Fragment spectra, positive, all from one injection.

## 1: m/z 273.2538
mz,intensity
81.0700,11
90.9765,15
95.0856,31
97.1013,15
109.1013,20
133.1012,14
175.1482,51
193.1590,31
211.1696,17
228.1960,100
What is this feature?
Neutral losses: C2H7N to 228.1960. By mass alone: 109.1013 C8H13+, 97.1013 C7H13+, 95.0856 C7H11+, 81.0700 C6H9+. No confident formula. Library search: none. RT 496 s.

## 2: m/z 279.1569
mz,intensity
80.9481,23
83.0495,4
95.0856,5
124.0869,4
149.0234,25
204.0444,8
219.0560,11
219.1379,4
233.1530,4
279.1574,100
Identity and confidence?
Tentative composition C14H24NaO4+. RT 581 s.

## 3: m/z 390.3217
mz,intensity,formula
83.0494,8,C5H7O+
97.0646,6,C6H9O+
101.0599,10,C5H9O2+
111.0442,23,C6H7O2+
129.0542,11,C6H9O3+
133.0656,7,C9H9O+
155.0702,48,C8H11O3+
173.0810,100,C8H13O4+
227.1282,7,
373.1861,86,
Identity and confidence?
Likely formula C21H40O5 ([M+NH4]+, ion C21H44NO5+). This scan alone may not settle the call. RT 583 s.

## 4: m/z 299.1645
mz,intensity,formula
183.1170,32,C14H15+
225.1277,100,C16H17O+ (loss of C3H6O2)
267.1382,58,C18H19O2+ (loss of CH4O)
299.1644,4,precursor
Which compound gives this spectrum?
Likely formula C19H22O3 ([M+H]+, ion C19H23O3+). RT 582 s.

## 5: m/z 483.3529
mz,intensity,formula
80.9480,6,
115.0756,15,C6H11O2+
117.0911,100,C6H13O2+
175.1333,27,C9H19O3+
233.1748,10,C12H25O4+
288.9226,6,
Identity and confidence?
[M+H]+ of C24H50O9; best candidate, uncertain: PPG (8), CC(O)COC(C)COC(C)COC(C)COC(C)COC(C)COC(C)COC(C)CO. RT 478 s.
Structure candidates for C24H50O9 [M+H]+, most likely first: PPG (8), CC(O)COC(C)COC(C)COC(C)COC(C)COC(C)COC(C)COC(C)CO 61% | CC(O)COC(C)COC(C)COC(C)COCC(C)OCC(C)OCC(C)OCC(C)O 6% | OCCCOCCCOCCCOCCCOCCCOCCCOCCCOCCCO 6% | not listed 27%

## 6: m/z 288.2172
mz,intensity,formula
90.9767,65,
109.1012,13,C8H13+
184.8886,7,
207.1028,7,
211.1689,7,C13H23O2+ (loss of C2H7NO2)
220.9356,28,
229.1445,8,C12H21O4+ (loss of C3H9N)
239.1644,100,C14H23O3+ (loss of CH7NO)
270.1526,7,
271.1194,9,
Best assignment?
Composition C15H30NO4+; not identified further. Likely class: Carboxylic acids and derivatives. This scan alone may not settle the call. RT 542 s.

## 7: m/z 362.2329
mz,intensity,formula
105.0337,73,C7H5O+
133.0649,57,C9H9O+
139.1118,64,C9H15O+
167.1069,100,C10H15O2+
185.1178,73,C10H17O3+
267.1379,49,C18H19O2+ (loss of C3H13NO2)
271.1331,73,
285.1490,92,C18H21O3+ (loss of C3H11NO)
303.1595,53,C18H23O4+ (loss of C3H9N)
345.1545,69,
Identity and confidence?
Tentative composition C21H32NO4+. RT 596 s.

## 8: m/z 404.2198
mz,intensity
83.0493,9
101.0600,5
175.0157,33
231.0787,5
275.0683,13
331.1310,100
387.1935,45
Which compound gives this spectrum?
Likely metal adduct ion. RT 581 s.

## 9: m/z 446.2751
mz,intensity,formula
109.1014,24,C8H13+
129.0544,50,C6H9O3+
147.0661,31,C6H11O4+
159.0789,26,
184.8889,35,
201.1126,89,C10H17O4+
401.2167,36,C20H33O8+ (loss of C2H7N)
446.2755,100,precursor
Identity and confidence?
Likely formula C22H36O8 ([M+NH4]+, ion C22H40NO8+). This scan alone may not settle the call. RT 594 s.

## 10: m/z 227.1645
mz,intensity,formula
90.9767,86,
100.1121,45,
107.0856,29,C8H11+
125.0961,26,C8H13O+
131.0855,23,C10H11+ (loss of C3H12O3)
133.1013,100,C10H13+ (loss of C3H10O3)
153.0912,39,C9H13O2+ (loss of C4H10O)
173.1327,94,C13H17+ (loss of 3 H2O)
191.1431,37,C13H19O+ (loss of 2 H2O)
209.1527,85,C13H21O2+ (loss of H2O)
What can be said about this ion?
Likely formula C13H22O3 ([M+H]+, ion C13H23O3+). RT 498 s.
Structure candidates for C13H22O3 [M+H]+, most likely first: tridecane-2,7,12-trione, CC(=O)CCCCC(=O)CCCCC(C)=O 19% | not listed 81%

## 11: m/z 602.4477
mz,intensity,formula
80.9479,5,
99.0809,6,C6H11O+
101.0599,5,C5H9O2+
103.0754,22,C5H11O2+
115.0755,18,C6H11O2+
117.0911,100,C6H13O2+
161.1172,8,C8H17O3+
175.1328,46,C9H19O3+
233.1744,18,C12H25O4+
262.9227,5,
What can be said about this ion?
Likely formula C29H60O11 ([M+NH4]+, ion C29H64NO11+). RT 517 s.
Structure candidates for C29H60O11 [M+NH4]+, most likely first: CC(O)COC(C)COC(C)COC(C)COC(C)COC(C)COC(C)COC(C)COC(C)COCCO (in silico) 13% | CC(CO)OCC(C)OCC(C)OCC(C)OCC(C)OCC(C)OCC(C)OCC(C)OCC(C)OCCO (in silico) 7% | CCOCC(O)COC(C)COC(C)COC(C)COC(C)COC(C)COC(C)COC(C)COC(C)CO 6% | not listed 74%

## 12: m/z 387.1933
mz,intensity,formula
83.0493,13,C5H7O+
101.0598,6,C5H9O2+
175.0156,65,
227.0470,4,C12H7N2O3+
231.0783,10,C12H11N2O3+
275.0681,16,C13H11N2O5+
331.1308,100,C17H19N2O5+ (loss of C4H8)
387.1935,13,precursor
Best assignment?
Tentative composition C21H27N2O5+. RT 579 s.

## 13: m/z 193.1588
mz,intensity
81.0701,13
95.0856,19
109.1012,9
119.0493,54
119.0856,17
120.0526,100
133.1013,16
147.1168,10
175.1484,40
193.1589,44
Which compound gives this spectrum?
Composition C13H21O+; not identified further. Possibly formed in the source. RT 565 s.

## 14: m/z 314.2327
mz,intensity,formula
109.1015,13,C8H13+
193.1583,9,C13H21O+
195.1382,86,C12H19O2+
237.1499,10,C14H21O3+ (loss of C3H11NO)
268.0969,95,
269.1749,69,C15H25O4+ (loss of C2H7N)
282.1210,12,
286.1078,61,
297.2418,9,
314.2335,100,precursor
Best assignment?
Tentative composition C17H32NO4+. RT 594 s.

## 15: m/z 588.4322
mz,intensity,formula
89.0598,13,C4H9O2+
99.0805,4,C6H11O+
115.0757,11,C6H11O2+
117.0911,100,C6H13O2+
175.1330,40,C9H19O3+
233.1747,14,C12H25O4+
Best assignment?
Likely formula C28H58O11 ([M+NH4]+, ion C28H62NO11+). This scan alone may not settle the call. RT 480 s.

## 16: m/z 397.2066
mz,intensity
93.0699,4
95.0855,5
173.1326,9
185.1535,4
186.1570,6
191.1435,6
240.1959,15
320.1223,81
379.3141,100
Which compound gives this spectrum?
By mass alone: 173.1326 C13H17+, 95.0855 C7H11+. No confident formula. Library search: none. RT 588 s.

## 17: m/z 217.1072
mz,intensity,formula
80.9481,35,
83.0494,17,C5H7O+
90.9767,10,
101.0597,12,C5H9O2+
111.0441,55,C6H7O2+
129.0547,21,C6H9O3+ (loss of C4H8O2)
155.0704,100,C8H11O3+ (loss of C2H6O2)
173.0810,79,C8H13O4+ (loss of C2H4O)
199.0962,9,C10H15O4+ (loss of H2O)
217.1070,60,precursor
Identity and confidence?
Likely formula C10H16O5 ([M+H]+, ion C10H17O5+). RT 476 s.
Structure candidates, most likely first: Lactone G (AA-DEG), O=C1CCCCC(=O)OCCOCCO1 as [M+H]+ 29% | bis(2-hydroxyethyl) hexanedioate, O=C(CCCCC(=O)OCCO)OCCO as [M+H-H2O]+ 5% | not listed 66%

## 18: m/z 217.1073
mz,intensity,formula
80.9481,44,
83.0494,17,C5H7O+
101.0600,14,C5H9O2+
111.0442,66,C6H7O2+
129.0546,24,C6H9O3+ (loss of C4H8O2)
155.0704,100,C8H11O3+ (loss of C2H6O2)
173.0811,89,C8H13O4+ (loss of C2H4O)
189.0908,18,
199.0959,10,C10H15O4+ (loss of H2O)
217.1073,70,precursor
Annotation?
Likely formula C10H16O5 ([M+H]+, ion C10H17O5+). RT 505 s.
Structure candidates, most likely first: Lactone G (AA-DEG), O=C1CCCCC(=O)OCCOCCO1 as [M+H]+ 29% | bis(2-hydroxyethyl) hexanedioate, O=C(CCCCC(=O)OCCO)OCCO as [M+H-H2O]+ 5% | not listed 66%

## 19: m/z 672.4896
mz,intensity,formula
97.0649,30,C6H9O+
115.0754,100,C6H11O2+
117.0911,39,C6H13O2+
175.1333,13,C9H19O3+
233.1751,5,C12H25O4+
Identity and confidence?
Likely formula C33H66O12 ([M+NH4]+, ion C33H70NO12+). RT 592 s.
Structure candidates for C33H66O12 [M+NH4]+, most likely first: CC(O)COC(C)COC(C)COC(C)COC(C)COC(C)COC(C)COC(C)COC(C)COC(C)COCC1CO1 (in silico) 13% | not listed 87%

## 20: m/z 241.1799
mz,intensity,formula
81.0701,21,C6H9+
95.0856,26,C7H11+
97.0648,19,C6H9O+
121.1013,30,C9H13+
131.0856,24,C10H11+
145.1013,23,C11H13+ (loss of C3H12O3)
147.1169,62,C11H15+ (loss of C3H10O3)
187.1483,71,C14H19+ (loss of 3 H2O)
205.1589,21,C14H21O+ (loss of 2 H2O)
223.1695,100,C14H23O2+ (loss of H2O)
Best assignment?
A weak lead: FA 14:2;O, C14H24O3, [M+H]+. RT 553 s.

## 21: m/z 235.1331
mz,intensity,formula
124.0869,6,
151.0758,6,C9H11O2+ (loss of C5H8O)
155.0705,5,C8H11O3+ (loss of C6H8)
161.0599,6,C10H9O2+ (loss of C4H10O)
173.0815,7,
175.1124,4,C12H15O+ (loss of C2H4O2)
179.0704,54,C10H11O3+ (loss of C4H8)
207.0807,17,
217.1246,6,
235.1329,100,precursor
Best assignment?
Likely formula C14H18O3 ([M+H]+, ion C14H19O3+). RT 570 s.
Structure candidates for C14H18O3 [M+H]+, most likely first: CCC(C)=CCC1=CC(=O)C(C)=C(OC)C1=O 6% | CCC(C)=CCC1=CC(=O)C(OC)=C(C)C1=O 5% | COC1=C(C)C(=O)C(CC=C(C)C)=C(C)C1=O 4% | not listed 85%

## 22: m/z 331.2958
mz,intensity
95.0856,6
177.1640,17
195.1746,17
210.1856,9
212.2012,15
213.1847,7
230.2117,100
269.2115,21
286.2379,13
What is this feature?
Neutral losses: C2H7N to 286.2379. By mass alone: 95.0856 C7H11+. Candidate ion formulas, none certain: C18H39N2O3+ 0.17. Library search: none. RT 560 s.

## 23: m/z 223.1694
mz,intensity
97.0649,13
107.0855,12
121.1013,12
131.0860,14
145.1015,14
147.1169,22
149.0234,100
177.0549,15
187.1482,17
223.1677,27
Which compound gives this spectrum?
Composition C14H23O2+; not identified further. Some main peaks are unassigned, so the spectrum may be mixed. RT 554 s.

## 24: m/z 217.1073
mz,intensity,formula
80.9481,50,
83.0493,16,C5H7O+
90.9767,15,
101.0598,13,C5H9O2+
111.0441,64,C6H7O2+
129.0546,20,C6H9O3+ (loss of C4H8O2)
155.0704,100,C8H11O3+ (loss of C2H6O2)
173.0810,75,C8H13O4+ (loss of C2H4O)
199.0958,9,C10H15O4+ (loss of H2O)
217.1070,71,precursor
What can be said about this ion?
Likely formula C10H16O5 ([M+H]+, ion C10H17O5+). RT 527 s.
Structure candidates, most likely first: Lactone G (AA-DEG), O=C1CCCCC(=O)OCCOCCO1 as [M+H]+ 29% | bis(2-hydroxyethyl) hexanedioate, O=C(CCCCC(=O)OCCO)OCCO as [M+H-H2O]+ 5% | not listed 66%

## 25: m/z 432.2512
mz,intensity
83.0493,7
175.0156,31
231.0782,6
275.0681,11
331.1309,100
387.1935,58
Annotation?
Neutral losses: C2H7N to 387.1935. Candidate ion formulas, none certain: C21H39NO6P+ 0.37. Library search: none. RT 580 s.

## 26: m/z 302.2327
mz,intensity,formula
81.0701,14,C6H9+
133.1016,14,C10H13+
161.1325,14,C12H17+
207.1021,12,
225.1121,24,
235.1699,19,C15H23O2+ (loss of CH9NO2)
243.1589,59,C13H23O4+ (loss of C3H9N)
253.1795,100,C15H25O3+ (loss of CH7NO)
267.1227,15,
267.1597,24,
Annotation?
Tentative composition C16H32NO4+. RT 581 s.
Structure candidates for C16H28O4 [M+NH4]+, most likely first: COC(=O)CCCC1CCCC2(OC(C)C(C)O2)C1C 14% | not listed 86%

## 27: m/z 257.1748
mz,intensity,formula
95.0856,17,C7H11+
119.0857,13,C9H11+
133.1012,13,C10H13+
161.1327,56,C12H17+ (loss of C2H8O4)
171.1170,15,C13H15+ (loss of CH10O4)
179.1433,32,C12H19O+ (loss of C2H6O3)
189.1276,21,C13H17O+ (loss of CH8O3)
207.1382,15,C13H19O2+ (loss of CH6O2)
225.1487,14,C13H21O3+ (loss of CH4O)
243.1594,100,C13H23O4+ (loss of CH2)
What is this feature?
A weak lead: FA 13:2;O2 methyl ester, C14H24O4, [M+H]+. RT 581 s.

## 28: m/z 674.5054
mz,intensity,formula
99.0805,6,C6H11O+
101.0962,5,C6H13O+
115.0755,19,C6H11O2+
117.0911,100,C6H13O2+
175.1331,41,C9H19O3+
233.1750,16,C12H25O4+
Which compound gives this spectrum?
Likely PPG (11), CC(O)COC(C)COC(C)COC(C)COC(C)COC(C)COC(C)COC(C)COC(C)COC(C)COC(C)CO (C33H68O12, [M+NH4]+). RT 582 s.
Structure candidates for C33H68O12 [M+NH4]+, most likely first: PPG (11), CC(O)COC(C)COC(C)COC(C)COC(C)COC(C)COC(C)COC(C)COC(C)COC(C)COC(C)CO 71% | not listed 29%

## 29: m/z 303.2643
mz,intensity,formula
163.1482,8,C12H19+
180.1748,10,
181.1587,4,
208.1697,5,C13H22NO+ (loss of C3H13NO2)
226.1803,100,C13H24NO2+ (loss of C3H11NO)
258.2066,18,C14H28NO3+ (loss of C2H7N)
259.1906,10,
Best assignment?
Tentative composition C16H35N2O3+. RT 552 s.

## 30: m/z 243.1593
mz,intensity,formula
81.0701,15,C6H9+
105.0700,14,C8H9+
119.0856,13,C9H11+
123.1170,12,C9H15+
147.1170,76,C11H15+ (loss of C2H8O4)
157.1015,13,C12H13+ (loss of CH10O4)
165.1276,33,C11H17O+ (loss of C2H6O3)
175.1118,21,C12H15O+ (loss of CH8O3)
193.1225,12,C12H17O2+ (loss of CH6O2)
229.1438,100,C12H21O4+ (loss of CH2)
Best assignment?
A weak lead: FA 12:2;O2 methyl ester, C13H22O4, [M+H]+. RT 542 s.

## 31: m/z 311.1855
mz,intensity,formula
153.0547,9,C8H9O3+
181.0502,4,C9H9O4+
191.1067,6,C12H15O2+
209.1173,100,C12H17O3+
237.1123,83,C13H17O4+ (loss of C4H10O)
255.1230,16,C13H19O5+ (loss of C4H8)
293.1762,7,C17H25O4+ (loss of H2O)
311.1849,8,precursor
Which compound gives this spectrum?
Likely formula C17H26O5 ([M+H]+, ion C17H27O5+). RT 563 s.

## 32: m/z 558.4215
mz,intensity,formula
115.0754,14,C6H11O2+
117.0910,100,C6H13O2+
175.1329,43,C9H19O3+
233.1749,16,C12H25O4+
Annotation?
[M+NH4]+ of C27H56O10; best candidate, uncertain: PPG (9), CC(O)COC(C)COC(C)COC(C)COC(C)COC(C)COC(C)COC(C)COC(C)CO. Likely class: Organooxygen compounds. RT 518 s.
Structure candidates for C27H56O10 [M+NH4]+, most likely first: PPG (9), CC(O)COC(C)COC(C)COC(C)COC(C)COC(C)COC(C)COC(C)COC(C)CO 67% | not listed 33%

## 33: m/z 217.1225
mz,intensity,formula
80.9481,34,
90.9768,9,
111.0442,18,C6H7O2+
129.0549,6,
143.0857,10,C11H11+ (loss of C3H6O2)
155.0704,33,
171.1170,23,C13H15+ (loss of CH2O2)
173.0811,28,
189.1275,100,C13H17O+ (loss of CO)
217.1237,7,precursor
What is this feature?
Tentative composition C14H17O2+. RT 582 s.

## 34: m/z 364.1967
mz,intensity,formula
83.0494,4,C5H7O+
101.0597,23,C5H9O2+
111.0441,44,C6H7O2+
129.0547,57,C6H9O3+
147.0653,38,C6H11O4+
183.1017,13,C10H15O3+
201.1123,100,C10H17O4+
329.1602,8,C16H25O7+ (loss of H2O + NH3)
What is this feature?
Tentatively 6-[4-(5-carboxypentanoyloxy)butoxy]-6-oxohexanoic acid, O=C(O)CCCCC(=O)OCCCCOC(=O)CCCCC(=O)O or a related isomer (C16H26O8, [M+NH4]+). Likely class: Carboxylic acids and derivatives. RT 477 s.
Structure candidates for C16H26O8 [M+NH4]+, most likely first: 6-[4-(5-carboxypentanoyloxy)butoxy]-6-oxohexanoic acid, O=C(O)CCCCC(=O)OCCCCOC(=O)CCCCC(=O)O 41% | 6-[3-(5-carboxypentanoyloxy)butoxy]-6-oxohexanoic acid, CC(CCOC(=O)CCCCC(=O)O)OC(=O)CCCCC(=O)O 15% | not listed 44%

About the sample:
Source given for the study: environmental samples
MS platform: Q Exactive
Preparation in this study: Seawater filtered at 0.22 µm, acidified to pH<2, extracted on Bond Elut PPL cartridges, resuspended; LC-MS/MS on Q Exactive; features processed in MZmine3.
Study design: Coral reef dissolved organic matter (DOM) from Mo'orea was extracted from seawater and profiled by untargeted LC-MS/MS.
Material: seawater DOM (PPL extract)
Setting: coral reef, Mo'orea
Method: Q Exactive LC-MS/MS, PPL extract
Project: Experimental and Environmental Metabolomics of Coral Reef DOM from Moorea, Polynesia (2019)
